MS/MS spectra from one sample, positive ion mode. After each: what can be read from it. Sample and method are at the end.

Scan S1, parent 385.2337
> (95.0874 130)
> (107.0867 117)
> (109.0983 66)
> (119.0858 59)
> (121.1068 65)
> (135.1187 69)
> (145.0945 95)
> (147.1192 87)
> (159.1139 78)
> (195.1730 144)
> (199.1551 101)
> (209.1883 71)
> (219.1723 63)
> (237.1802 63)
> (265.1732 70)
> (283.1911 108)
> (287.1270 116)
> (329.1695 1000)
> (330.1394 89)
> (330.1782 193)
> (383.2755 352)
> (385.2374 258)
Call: Precursor loses C4H8 to 329.1695. By mass alone: 119.0858 C9H11+, 107.0867 C8H11+. Retention time: 434 s.

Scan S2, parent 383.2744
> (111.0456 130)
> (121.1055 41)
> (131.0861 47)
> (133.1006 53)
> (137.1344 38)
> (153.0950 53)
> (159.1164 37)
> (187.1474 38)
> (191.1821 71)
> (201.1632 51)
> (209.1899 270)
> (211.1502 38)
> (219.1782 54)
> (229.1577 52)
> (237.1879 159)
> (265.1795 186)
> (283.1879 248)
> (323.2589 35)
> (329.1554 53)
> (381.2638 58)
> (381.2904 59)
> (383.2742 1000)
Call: By mass alone: 159.1164 C12H15+, 131.0861 C10H11+. Retention time: 439 s.

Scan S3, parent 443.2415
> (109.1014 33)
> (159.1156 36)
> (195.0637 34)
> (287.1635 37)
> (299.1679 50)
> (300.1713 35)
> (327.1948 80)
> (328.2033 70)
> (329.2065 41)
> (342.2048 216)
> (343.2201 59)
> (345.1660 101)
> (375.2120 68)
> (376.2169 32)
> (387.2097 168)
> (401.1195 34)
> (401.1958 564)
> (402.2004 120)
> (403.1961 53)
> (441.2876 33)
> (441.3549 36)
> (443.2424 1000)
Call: Precursor loses C3H6 to 401.1958. By mass alone: 109.1014 C8H13+. Retention time: 443 s.

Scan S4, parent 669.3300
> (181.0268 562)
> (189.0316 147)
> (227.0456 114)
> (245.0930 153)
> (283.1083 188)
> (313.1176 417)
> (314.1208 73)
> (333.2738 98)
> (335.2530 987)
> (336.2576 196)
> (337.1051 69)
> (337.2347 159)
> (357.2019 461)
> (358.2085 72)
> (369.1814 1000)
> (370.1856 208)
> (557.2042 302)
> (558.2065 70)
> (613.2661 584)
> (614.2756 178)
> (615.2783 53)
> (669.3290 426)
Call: Precursor loses C4H8 to 613.2661. Formula candidates: C41H46N2NaO5+, score 0.26. Retention time: 445 s.

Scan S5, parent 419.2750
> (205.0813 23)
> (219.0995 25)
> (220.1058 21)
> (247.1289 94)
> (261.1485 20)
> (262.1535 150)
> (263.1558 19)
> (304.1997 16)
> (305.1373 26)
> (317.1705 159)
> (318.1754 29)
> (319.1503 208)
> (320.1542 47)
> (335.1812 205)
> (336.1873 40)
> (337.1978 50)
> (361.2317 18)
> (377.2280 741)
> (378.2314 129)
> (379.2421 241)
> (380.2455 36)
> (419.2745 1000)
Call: Precursor loses C3H6 to 377.2280. Formula candidates: C20H39N2O7+, score 0.15. Retention time: 451 s.

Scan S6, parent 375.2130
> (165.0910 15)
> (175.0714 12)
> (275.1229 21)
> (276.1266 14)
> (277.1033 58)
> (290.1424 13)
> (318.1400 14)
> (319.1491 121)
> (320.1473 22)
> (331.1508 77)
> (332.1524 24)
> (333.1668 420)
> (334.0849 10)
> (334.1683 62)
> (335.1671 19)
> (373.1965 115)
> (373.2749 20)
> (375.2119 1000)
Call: Precursor loses C3H6 to 333.1668, C4H8 to 319.1491. Formula candidates: C17H31N2O7+, score 0.13. Retention time: 455 s.

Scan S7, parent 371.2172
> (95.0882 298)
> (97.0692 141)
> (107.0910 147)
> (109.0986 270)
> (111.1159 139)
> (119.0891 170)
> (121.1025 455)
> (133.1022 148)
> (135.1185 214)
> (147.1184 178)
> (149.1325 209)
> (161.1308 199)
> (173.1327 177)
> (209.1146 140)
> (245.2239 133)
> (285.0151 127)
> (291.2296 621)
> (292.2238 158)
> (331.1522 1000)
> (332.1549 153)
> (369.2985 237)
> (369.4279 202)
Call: By mass alone: 173.1327 C13H17+, 149.1325 C11H17+, 111.1159 C8H15+. Retention time: 457 s.

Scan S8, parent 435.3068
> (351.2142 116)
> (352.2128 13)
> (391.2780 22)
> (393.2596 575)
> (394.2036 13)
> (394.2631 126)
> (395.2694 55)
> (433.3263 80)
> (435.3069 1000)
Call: Precursor loses C3H6 to 393.2596. Formula candidates: C21H43N2O7+, score 0.18. Retention time: 466 s.

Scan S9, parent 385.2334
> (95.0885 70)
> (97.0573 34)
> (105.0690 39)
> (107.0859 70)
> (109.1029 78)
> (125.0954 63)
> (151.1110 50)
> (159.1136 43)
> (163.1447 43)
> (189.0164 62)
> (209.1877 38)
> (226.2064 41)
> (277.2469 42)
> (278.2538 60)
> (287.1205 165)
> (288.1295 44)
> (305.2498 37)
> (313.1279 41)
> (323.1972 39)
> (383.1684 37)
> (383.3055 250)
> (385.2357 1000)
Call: By mass alone: 107.0859 C8H11+. Retention time: 467 s.

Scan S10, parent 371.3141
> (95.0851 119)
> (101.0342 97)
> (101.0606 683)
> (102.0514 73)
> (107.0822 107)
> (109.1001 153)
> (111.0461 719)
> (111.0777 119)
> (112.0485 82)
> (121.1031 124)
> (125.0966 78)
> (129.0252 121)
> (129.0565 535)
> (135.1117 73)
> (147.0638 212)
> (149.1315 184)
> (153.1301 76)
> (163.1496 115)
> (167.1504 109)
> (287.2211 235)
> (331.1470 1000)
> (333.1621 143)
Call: Ion formula probably C22H43O4+. Much of the strong signal is not assigned to this ion. Retention time: 495 s.

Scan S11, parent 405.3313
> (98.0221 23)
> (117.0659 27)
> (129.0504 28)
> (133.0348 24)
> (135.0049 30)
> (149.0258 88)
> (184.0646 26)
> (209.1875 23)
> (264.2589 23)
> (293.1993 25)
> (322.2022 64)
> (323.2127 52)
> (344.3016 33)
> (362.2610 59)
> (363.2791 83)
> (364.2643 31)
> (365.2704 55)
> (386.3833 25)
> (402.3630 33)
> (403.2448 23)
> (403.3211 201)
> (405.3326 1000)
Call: No annotation. Retention time: 508 s.

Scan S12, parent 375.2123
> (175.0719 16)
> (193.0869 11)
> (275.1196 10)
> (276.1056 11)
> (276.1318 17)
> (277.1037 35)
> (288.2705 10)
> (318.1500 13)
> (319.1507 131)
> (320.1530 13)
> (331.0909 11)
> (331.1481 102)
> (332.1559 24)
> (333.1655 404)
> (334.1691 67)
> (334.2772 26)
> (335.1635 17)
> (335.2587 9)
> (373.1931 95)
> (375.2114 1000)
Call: Precursor loses C3H6 to 333.1655, C4H8 to 319.1507. Formula candidates: C17H31N2O7+, score 0.17. Retention time: 514 s.

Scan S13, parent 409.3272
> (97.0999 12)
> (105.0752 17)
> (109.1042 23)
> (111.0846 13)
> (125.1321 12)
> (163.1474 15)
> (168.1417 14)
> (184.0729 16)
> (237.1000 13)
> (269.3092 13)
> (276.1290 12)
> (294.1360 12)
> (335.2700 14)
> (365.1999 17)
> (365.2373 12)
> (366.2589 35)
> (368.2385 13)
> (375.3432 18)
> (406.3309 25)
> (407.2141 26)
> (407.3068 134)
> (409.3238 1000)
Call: By mass alone: 125.1321 C9H17+, 97.0999 C7H13+. Retention time: 516 s.

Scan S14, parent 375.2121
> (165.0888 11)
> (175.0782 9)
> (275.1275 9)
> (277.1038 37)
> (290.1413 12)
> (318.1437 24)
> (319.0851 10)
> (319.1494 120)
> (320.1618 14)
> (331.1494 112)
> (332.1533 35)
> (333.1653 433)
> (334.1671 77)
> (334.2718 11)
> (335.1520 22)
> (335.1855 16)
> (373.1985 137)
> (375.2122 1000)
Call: Precursor loses C3H6 to 333.1653, C4H8 to 319.1494. Formula candidates: C17H31N2O7+, score 0.23. Retention time: 545 s.

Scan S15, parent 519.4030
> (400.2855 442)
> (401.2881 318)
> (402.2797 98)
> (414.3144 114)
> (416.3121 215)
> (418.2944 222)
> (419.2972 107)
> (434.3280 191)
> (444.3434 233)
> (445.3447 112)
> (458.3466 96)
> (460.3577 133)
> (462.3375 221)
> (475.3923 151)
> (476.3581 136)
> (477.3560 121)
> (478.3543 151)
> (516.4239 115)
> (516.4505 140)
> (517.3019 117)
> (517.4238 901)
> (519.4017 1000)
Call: Precursor loses C3H6 to 477.3560. Retention time: 549 s.

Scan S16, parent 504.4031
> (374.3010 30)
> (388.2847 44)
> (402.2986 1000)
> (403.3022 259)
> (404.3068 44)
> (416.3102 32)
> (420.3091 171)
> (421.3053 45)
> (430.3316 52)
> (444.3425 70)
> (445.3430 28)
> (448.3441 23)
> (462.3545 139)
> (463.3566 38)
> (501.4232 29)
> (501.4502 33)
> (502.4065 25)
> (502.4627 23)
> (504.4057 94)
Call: Precursor loses C3H6 to 462.3545. Formula candidates: C31H54NO4+, score 0.62. Assuming C31H54NO4+: fragments: 462.3545 C28H48NO4+, 444.3425 C28H46NO3+, 430.3316 C27H44NO3+, 420.3091 C25H42NO4+, 402.2986 C25H40NO3+, 388.2847 C24H38NO3+. Retention time: 563 s.

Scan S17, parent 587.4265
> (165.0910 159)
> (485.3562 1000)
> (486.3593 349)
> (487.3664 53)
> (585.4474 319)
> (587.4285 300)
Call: Likely formula C34H60O6 ([M+Na]+, ion C34H60NaO6+). (p = 0.70). Retention time: 573 s.
Annotated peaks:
- m/z 587.4285 precursor
- m/z 485.3562 C29H50NaO4+ (C5H10O2 lost)
- m/z 165.0910 C10H13O2+

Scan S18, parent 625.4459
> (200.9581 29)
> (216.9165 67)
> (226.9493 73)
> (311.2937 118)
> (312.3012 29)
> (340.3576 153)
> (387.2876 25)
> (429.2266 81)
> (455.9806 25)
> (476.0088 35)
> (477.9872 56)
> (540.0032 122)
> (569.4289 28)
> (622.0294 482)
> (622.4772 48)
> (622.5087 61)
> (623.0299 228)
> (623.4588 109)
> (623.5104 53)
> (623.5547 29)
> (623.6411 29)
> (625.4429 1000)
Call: Ion formula probably C39H61O6+. This spectrum alone may not be enough to confirm it. Retention time: 575 s.

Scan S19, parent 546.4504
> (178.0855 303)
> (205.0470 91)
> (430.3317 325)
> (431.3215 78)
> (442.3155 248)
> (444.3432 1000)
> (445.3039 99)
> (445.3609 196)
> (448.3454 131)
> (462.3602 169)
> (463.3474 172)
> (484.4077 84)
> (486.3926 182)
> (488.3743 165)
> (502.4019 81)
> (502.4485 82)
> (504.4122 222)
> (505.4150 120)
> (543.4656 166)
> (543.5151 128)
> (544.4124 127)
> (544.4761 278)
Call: Formula candidates: C34H60NO4+, score 0.39. Retention time: 598 s.

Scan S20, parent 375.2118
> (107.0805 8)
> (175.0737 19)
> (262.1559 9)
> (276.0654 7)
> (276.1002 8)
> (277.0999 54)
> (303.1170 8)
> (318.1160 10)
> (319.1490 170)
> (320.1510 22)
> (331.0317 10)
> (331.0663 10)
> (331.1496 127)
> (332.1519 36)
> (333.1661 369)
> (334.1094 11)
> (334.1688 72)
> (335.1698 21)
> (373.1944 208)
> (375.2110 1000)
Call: Precursor loses C3H6 to 333.1661, C4H8 to 319.1490. Formula candidates: C29H27+, score 0.35; C17H31N2O7+, score 0.15. Retention time: 673 s.

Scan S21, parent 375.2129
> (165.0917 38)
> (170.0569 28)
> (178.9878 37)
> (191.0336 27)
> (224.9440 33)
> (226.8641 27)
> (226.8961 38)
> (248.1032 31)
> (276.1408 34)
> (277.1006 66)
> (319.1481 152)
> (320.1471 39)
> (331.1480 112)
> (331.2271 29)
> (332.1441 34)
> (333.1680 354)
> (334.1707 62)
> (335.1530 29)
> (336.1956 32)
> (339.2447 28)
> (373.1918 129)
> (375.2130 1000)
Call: Precursor loses C3H6 to 333.1680, C4H8 to 319.1481. Retention time: 750 s.

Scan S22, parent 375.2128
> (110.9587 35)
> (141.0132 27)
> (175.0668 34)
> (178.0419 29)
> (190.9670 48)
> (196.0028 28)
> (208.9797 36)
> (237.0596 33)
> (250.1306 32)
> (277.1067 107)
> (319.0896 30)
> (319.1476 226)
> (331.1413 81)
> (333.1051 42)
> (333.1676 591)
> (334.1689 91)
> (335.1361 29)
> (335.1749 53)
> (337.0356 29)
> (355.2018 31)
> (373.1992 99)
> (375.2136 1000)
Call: Precursor loses C3H6 to 333.1676, C4H8 to 319.1476. Retention time: 781 s.

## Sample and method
Source given for the study: animalia
MS platform: maXis
Preparation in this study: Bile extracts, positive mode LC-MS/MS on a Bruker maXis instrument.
Method: positive mode LC-MS/MS, maXis
Material: bile
Dataset: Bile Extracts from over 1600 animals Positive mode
Keywords: Bile Acids, Animals, Bile Salts
